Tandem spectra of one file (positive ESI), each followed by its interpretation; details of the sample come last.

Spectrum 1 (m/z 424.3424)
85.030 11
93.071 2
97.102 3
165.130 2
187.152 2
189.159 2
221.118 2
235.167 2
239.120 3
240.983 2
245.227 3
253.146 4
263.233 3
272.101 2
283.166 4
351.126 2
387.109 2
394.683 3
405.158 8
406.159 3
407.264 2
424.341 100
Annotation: Fragments with one fitting formula: 97.102 C7H13+, 93.071 C7H9+, 85.030 C4H5O2+. Retention time: 356 s.

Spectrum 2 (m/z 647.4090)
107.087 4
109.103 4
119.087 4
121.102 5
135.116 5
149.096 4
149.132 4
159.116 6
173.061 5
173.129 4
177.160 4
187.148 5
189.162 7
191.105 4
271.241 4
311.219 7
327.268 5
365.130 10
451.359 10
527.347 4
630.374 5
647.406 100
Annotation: Fragments with one fitting formula: 121.102 C9H13+, 109.103 C8H13+, 107.087 C8H11+. Retention time: 363 s.

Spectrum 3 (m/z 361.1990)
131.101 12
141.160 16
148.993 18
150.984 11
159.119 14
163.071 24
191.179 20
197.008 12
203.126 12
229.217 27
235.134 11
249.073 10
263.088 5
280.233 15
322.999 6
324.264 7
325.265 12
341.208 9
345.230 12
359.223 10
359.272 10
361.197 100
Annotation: Ion formula probably C19H30NaO5+. This ion alone may not settle the call. Retention time: 380 s.

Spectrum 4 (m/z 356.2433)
105.029 10
117.071 16 C9H9+
123.118 12 C9H15+
137.120 15
148.986 12
149.061 16 C9H9O2+
177.062 11
177.092 100 C11H13O2+
178.101 16
179.082 11
179.180 10 C13H23+
195.006 11
209.046 8
237.258 11 C17H33+
245.032 11
281.214 17 C17H29O3+ (loss of C2H5NO2)
293.976 11
310.315 14
321.244 13
323.185 9
354.247 17
354.272 12
Annotation: Tentatively Piperonyl butoxide, CCCCOCCOCCOCc1cc2c(cc1CCC)OCO2 (C19H30O5, [M+NH4]+). Confidence 0.61. Retention time: 380 s.
Possible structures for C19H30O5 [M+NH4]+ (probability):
  Piperonyl butoxide, CCCCOCCOCCOCc1cc2c(cc1CCC)OCO2, p=0.61
  not listed, p=0.39

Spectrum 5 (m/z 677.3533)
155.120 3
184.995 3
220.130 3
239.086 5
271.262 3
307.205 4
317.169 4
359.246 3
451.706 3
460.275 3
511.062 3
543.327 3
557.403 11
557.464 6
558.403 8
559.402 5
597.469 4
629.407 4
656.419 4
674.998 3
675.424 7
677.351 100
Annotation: Fragments with one fitting formula: 155.120 C8H15N2O+. Retention time: 410 s.

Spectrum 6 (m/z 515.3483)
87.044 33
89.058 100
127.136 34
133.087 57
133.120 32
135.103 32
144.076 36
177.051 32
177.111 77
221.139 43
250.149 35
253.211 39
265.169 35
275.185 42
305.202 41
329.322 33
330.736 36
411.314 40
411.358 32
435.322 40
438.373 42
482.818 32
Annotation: Fragments with one fitting formula: 89.058 C4H9O2+, 87.044 C4H7O2+. Retention time: 427 s.

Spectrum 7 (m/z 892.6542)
87.043 9 C4H7O2+
89.065 7
97.103 7 C7H13+
117.090 7 C6H13O2+
131.068 7
131.087 8 C10H11+
133.086 52 C6H13O3+
134.093 15
141.167 8
155.180 7 C11H23+
177.113 29 C8H17O4+
179.041 7
197.218 8
213.082 8
311.222 8 C18H31O4+
369.305 7
413.343 8 C28H45O2+
433.234 7 C28H33O4+
483.374 9 C28H51O6+
778.571 9 C41H80NO12+
875.632 19 C44H91O16+ (loss of NH3)
892.653 100 precursor
Annotation: Ion formula probably C44H94NO16+. This spectrum alone may not be enough to confirm it. Confidence 0.57. Retention time: 429 s.

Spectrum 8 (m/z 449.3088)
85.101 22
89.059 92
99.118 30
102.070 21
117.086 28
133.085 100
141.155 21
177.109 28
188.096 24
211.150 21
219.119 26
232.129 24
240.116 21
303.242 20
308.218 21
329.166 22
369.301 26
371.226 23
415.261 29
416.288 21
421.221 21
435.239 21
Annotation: Fragments with one fitting formula: 99.118 C7H15+, 89.059 C4H9O2+, 85.101 C6H13+. Retention time: 430 s.

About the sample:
Sample origin: Homo sapiens
Acquired on: maXis
Method: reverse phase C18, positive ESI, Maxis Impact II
Material: skin swab, armpit
Time: Week 8
Clinical group: healthy
Study: Lululemon clothes study
